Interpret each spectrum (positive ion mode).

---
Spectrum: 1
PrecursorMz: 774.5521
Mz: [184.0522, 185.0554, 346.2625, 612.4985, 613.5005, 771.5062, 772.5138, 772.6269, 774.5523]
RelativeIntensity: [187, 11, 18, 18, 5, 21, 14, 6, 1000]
Probably HexCer 37:4;O3, C43H77NO9, as [M+Na]+. A better scan would help confirm this. Eluted at 9.3 min.
Peak assignments: m/z 774.5523 C43H77NNaO9+ precursor; m/z 184.0522 C12H8O2+•

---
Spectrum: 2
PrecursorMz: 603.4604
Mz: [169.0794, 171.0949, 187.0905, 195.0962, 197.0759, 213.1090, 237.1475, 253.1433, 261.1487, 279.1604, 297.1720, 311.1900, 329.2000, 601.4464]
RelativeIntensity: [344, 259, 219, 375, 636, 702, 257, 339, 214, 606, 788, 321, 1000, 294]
Not annotated. Eluted at 9.3 min.

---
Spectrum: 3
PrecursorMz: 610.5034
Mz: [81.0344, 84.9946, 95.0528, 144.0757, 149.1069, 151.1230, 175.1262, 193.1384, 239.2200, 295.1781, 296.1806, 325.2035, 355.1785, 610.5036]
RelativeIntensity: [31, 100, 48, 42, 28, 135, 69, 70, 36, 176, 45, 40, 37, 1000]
By mass alone: 151.1230 C9H15N2+, 149.1069 C9H13N2+. Eluted at 8.9 min.

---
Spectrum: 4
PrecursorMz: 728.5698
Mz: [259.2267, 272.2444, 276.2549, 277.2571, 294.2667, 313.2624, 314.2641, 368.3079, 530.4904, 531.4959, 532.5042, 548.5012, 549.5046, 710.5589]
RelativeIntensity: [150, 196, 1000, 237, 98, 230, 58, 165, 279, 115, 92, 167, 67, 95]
Ion formula probably C41H78NO9+. A better scan would help confirm this. Eluted at 9.2 min.

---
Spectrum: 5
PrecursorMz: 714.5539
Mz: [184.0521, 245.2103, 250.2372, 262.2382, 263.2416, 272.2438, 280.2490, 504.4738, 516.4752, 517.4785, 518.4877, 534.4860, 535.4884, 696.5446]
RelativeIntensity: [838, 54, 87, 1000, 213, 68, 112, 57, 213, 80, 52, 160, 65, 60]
Probably HexCer 34:2;O3, C40H75NO9, as [M+H]+. Eluted at 9.0 min.
Peak assignments: m/z 262.2382 C14H32NO3+; m/z 245.2103 C14H29O3+; m/z 184.0521 C12H8O2+•

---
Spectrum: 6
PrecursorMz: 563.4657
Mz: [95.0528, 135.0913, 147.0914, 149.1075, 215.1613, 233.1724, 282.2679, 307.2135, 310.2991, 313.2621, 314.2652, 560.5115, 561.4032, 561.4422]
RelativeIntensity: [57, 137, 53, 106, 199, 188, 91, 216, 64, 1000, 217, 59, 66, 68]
By mass alone: 149.1075 C9H13N2+, 135.0913 C8H11N2+. Formula candidates: C30H63N2O7+ 0.26. Eluted at 9.6 min.

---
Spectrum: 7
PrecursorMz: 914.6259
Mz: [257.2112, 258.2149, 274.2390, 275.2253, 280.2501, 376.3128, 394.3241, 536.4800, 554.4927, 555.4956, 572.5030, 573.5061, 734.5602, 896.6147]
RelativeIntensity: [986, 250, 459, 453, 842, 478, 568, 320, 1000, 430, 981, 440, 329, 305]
Neutral losses: H2O to 896.6147, C6H12O6 to 734.5602. Eluted at 8.7 min.

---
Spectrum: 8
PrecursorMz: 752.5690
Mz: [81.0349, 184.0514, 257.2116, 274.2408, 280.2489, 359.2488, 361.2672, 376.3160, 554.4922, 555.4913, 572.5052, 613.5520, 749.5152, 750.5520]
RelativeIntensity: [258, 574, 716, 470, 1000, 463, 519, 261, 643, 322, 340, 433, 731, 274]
Ion formula probably C43H78NO9+. This ion alone may not settle the call. Eluted at 9.4 min.

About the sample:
Source: Sarcophyton trocheliophorum
Instrument: maXis
Material: soft coral crude extract
Method: C18 reverse phase, ESI positive, maXis
Latitude and longitude as deposited: 7.54 N, 134.47 E
Extract: dichloromethane-methanol (1:1)
Setting: West Channel
Project: Sarcophyton coral samples from Palau
